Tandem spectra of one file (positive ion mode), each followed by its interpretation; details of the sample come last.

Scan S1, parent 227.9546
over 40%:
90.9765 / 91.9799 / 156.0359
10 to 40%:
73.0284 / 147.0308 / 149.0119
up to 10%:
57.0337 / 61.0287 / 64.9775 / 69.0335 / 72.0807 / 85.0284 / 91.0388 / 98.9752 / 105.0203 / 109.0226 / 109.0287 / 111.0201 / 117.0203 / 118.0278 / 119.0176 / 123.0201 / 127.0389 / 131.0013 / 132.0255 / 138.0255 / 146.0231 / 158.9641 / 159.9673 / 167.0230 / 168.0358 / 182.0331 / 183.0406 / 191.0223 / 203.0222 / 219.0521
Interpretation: Formula: undetermined. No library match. Retention time: 70 s.

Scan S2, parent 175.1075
over 40%:
70.0651 [C4H8N+] / 112.0755 [C6H10NO+] / 115.0864 [C5H11N2O+] / 151.9403
10 to 40%:
92.9041 / 116.0704 [C5H10NO2+] / 133.9301 / 158.0809 [C7H12NO3+] / 169.9509 / 175.1069 [C7H15N2O3+ (precursor)]
up to 10%:
71.0491 [C4H7O+] / 72.0809 [C4H10N+] / 84.0807 / 86.0598 / 91.0667 / 100.0755 / 100.9884 / 104.0705 / 109.0773 / 110.9139 / 116.9716 / 123.9451 / 125.9605 / 128.9505 / 129.1021 [C6H13N2O+] / 130.0856 / 132.9582 / 133.0971 / 139.0865 [C7H11N2O+] / 144.0650 / 146.9613 / 148.9596 / 148.9768 / 150.9688 / 157.0968 [C7H13N2O2+] / 164.9841
Interpretation: Tentatively N-Alpha-Acetyl-Ornithine, CC(=O)NC(CCCN)C(=O)O or a related isomer (C7H14N2O3, [M+H]+). Class: Carboxylic acids and derivatives. Confidence 0.62. Retention time: 76 s.
Structure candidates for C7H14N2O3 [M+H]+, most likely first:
0.43 N-Alpha-Acetyl-Ornithine, CC(=O)NC(CCCN)C(=O)O
0.57 none of these

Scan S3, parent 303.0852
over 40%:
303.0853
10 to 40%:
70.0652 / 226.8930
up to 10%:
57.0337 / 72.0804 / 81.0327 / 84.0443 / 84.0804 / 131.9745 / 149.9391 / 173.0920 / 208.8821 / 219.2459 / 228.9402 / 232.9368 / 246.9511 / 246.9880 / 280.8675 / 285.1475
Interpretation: Low-mass fragments fit 84.0804 C5H10N+, 84.0443 C4H6NO+, 72.0804 C4H10N+, 70.0652 C4H8N+, 57.0337 C3H5O+. Often a marker: 84.0804 (lysine or pipecolate immonium), 84.0443 (glutamate or glutamine fragment), 70.0652 (proline immonium); isomers are possible. Formula: undetermined. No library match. Retention time: 76 s.

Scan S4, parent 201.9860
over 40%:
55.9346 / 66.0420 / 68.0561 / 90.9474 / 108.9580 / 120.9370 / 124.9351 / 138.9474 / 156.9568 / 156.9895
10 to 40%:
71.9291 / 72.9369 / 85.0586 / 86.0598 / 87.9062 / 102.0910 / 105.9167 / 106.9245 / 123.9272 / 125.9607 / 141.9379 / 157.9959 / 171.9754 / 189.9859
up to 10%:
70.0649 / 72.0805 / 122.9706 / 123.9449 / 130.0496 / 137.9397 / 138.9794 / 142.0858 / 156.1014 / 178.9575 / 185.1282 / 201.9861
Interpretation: Reads as inorganic or metal-containing ion. Confidence 0.80. Retention time: 81 s.

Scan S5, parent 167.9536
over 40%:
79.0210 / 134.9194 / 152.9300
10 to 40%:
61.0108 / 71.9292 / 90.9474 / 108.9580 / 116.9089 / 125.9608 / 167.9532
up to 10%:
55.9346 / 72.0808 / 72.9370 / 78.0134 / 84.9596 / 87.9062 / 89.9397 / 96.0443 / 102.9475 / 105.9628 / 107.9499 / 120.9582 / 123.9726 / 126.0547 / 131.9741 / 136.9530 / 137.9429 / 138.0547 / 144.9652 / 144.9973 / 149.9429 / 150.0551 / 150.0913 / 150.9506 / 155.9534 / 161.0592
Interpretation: Probably not a sample metabolite as such: iron adduct ion, FeC2H8O3S+. Confidence 0.97. Retention time: 95 s.

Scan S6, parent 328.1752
over 40%:
164.1067 [C10H14NO+] / 182.1172 [C10H16NO2+]
10 to 40%:
75.0440 [C3H7O2+] / 146.0961 [C10H12N+]
up to 10%:
57.0336 / 70.0651 / 73.0283 / 85.0283 / 180.8882 / 185.0979 / 203.9034 / 265.9029 / 278.8625 / 323.8688 / 328.1788
Interpretation: C16H26NO6+; most likely C16H25NO6 as [M+H]+. No structure assigned. Confidence 0.90. Retention time: 132 s.
Structure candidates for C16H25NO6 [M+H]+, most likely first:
0.10 CC1OC(OCCNCC(O)c2ccccc2)C(O)C(O)C1O (in silico)
0.90 none of these

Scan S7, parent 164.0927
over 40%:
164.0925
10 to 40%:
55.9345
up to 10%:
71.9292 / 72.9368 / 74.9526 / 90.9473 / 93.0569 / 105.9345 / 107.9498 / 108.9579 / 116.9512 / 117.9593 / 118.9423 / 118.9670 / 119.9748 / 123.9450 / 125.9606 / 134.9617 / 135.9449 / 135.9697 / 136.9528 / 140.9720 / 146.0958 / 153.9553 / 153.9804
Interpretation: C6H14NO4+; most likely C6H10O4 as [M+NH4]+. No structure assigned. Retention time: 142 s.

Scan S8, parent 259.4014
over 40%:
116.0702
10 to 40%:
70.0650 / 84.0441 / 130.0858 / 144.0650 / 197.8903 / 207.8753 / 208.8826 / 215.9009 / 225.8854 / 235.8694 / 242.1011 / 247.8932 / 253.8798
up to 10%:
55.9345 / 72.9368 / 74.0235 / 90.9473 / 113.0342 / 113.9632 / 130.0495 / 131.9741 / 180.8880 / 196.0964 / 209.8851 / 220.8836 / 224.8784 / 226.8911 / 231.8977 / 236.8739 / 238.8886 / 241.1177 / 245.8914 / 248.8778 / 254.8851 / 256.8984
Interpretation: Reads as inorganic or metal-containing ion. This scan alone may not settle the call. Confidence 0.72. Retention time: 144 s.

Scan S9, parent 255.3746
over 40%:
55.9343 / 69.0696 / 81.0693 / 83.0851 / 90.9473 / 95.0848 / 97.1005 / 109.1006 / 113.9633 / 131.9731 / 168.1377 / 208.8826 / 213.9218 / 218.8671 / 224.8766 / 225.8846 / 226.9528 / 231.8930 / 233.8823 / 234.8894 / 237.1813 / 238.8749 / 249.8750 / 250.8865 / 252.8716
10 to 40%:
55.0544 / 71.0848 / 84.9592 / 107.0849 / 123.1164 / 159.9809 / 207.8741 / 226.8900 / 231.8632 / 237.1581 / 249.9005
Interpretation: Low-mass fragments fit 55.0544 C4H7+. Formula: undetermined. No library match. Retention time: 166 s.

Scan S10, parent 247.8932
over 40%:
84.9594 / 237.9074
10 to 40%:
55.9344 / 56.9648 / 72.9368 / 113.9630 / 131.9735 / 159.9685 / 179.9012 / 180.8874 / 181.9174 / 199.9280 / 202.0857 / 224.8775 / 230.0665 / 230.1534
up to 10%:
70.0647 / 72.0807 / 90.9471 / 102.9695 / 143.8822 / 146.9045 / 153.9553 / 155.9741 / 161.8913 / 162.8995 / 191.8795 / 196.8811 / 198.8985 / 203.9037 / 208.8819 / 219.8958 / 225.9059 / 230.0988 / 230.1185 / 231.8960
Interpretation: Formula: undetermined. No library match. Retention time: 170 s.

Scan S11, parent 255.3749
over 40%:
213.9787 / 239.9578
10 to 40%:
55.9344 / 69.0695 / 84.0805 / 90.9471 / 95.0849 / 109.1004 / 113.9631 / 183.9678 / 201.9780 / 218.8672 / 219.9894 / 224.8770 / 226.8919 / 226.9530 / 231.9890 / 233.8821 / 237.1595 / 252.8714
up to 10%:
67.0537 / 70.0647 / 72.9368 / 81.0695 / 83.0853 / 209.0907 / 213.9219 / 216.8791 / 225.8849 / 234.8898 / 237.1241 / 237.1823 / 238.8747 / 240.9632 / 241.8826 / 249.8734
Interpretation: Formula: undetermined. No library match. Retention time: 204 s.

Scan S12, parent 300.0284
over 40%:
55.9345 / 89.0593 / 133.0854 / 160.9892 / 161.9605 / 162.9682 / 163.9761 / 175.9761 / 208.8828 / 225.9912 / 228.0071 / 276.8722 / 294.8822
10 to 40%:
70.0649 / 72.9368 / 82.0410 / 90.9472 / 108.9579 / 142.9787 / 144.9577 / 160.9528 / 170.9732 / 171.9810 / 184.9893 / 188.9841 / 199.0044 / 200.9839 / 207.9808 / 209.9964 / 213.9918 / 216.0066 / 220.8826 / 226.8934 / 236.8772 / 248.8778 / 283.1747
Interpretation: Low-mass fragments fit 89.0593 C4H9O2+, 70.0649 C4H8N+. Often a marker: 89.0593 (polyethylene glycol unit), 70.0649 (proline immonium); isomers are possible. Formula: undetermined. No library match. Retention time: 215 s.

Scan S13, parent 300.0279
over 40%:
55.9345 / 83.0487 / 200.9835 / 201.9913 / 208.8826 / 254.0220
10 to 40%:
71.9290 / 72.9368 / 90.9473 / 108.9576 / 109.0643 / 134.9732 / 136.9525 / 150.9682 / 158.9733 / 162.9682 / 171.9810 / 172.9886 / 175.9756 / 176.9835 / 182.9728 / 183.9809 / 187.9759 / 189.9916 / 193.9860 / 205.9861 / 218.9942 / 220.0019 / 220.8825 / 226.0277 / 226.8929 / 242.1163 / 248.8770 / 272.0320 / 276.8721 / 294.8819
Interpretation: Mass differences fit CO to 272.0320, CH2O2 to 254.0220, C2H2O3 to 226.0277. Candidate ion formulas, none certain: C10H10N3O6S+, score 0.73. Top candidate: [M+H]+ of C10H9N3O6S. If C10H10N3O6S+: fragment formulas: 272.0320 C9H10N3O5S+, 254.0220 C9H8N3O4S+, 226.0277 C8H8N3O3S+, 220.0019 C5H6N3O5S+, 218.9942 C7H7O6S+, 205.9861 C4H4N3O5S+, 201.9913 C5H4N3O4S+, 193.9860 C3H4N3O5S+, 189.9916 C4H4N3O4S+, 187.9759 C4H2N3O4S+, 175.9756 C3H2N3O4S+, 171.9810 C4H2N3O3S+, 162.9682 C4H3O5S+, 158.9733 C5H3O4S+, 150.9682 C3H3O5S+, 136.9525 C2HO5S+, 109.0643 C7H9O+, 108.9576 CHO4S+, 83.0487 C5H7O+. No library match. Retention time: 240 s.

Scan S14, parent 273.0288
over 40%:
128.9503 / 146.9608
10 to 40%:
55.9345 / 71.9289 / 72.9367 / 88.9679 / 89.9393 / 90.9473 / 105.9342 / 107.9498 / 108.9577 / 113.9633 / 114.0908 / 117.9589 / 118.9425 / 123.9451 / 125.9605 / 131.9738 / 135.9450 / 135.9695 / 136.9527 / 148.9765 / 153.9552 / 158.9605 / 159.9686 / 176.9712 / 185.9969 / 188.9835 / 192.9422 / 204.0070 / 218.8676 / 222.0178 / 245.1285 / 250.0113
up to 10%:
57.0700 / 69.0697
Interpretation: Reads as inorganic or metal-containing ion. Confidence 0.80. Retention time: 271 s.

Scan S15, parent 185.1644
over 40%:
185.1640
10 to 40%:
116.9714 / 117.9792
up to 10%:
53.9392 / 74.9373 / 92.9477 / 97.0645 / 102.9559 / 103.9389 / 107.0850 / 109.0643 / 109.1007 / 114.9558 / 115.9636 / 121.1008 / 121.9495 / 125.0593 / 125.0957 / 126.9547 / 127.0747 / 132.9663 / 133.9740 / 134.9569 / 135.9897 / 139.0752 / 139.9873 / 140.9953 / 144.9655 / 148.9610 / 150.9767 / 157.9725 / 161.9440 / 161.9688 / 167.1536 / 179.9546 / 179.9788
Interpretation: Best ion formula, uncertain: C10H21N2O+. This ion alone may not settle the call. Retention time: 272 s.

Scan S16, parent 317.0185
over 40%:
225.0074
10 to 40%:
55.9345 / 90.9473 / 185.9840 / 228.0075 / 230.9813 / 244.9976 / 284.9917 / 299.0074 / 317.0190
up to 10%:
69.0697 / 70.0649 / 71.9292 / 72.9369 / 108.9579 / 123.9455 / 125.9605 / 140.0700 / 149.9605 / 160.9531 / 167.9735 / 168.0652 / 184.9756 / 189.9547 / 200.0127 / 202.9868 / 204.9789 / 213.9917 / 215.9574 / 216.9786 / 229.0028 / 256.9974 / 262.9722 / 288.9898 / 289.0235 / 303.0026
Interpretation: Mass differences fit H2O to 299.0074, CH4O to 284.9917. Low-mass fragments fit 69.0697 C5H9+. Candidate ion formulas, none certain: C7H14N2O8PS+, score 0.19. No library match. Retention time: 281 s.

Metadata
Source given for the study: environmental samples
Study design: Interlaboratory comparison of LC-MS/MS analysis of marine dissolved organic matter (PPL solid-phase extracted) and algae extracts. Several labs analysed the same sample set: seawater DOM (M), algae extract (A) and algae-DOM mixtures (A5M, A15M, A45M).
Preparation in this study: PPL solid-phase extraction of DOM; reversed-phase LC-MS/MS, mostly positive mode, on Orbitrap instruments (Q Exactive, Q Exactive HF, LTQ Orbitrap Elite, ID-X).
Sample: method: laboratory 16; extract: PPL solid-phase extraction; material: algae extract
Title: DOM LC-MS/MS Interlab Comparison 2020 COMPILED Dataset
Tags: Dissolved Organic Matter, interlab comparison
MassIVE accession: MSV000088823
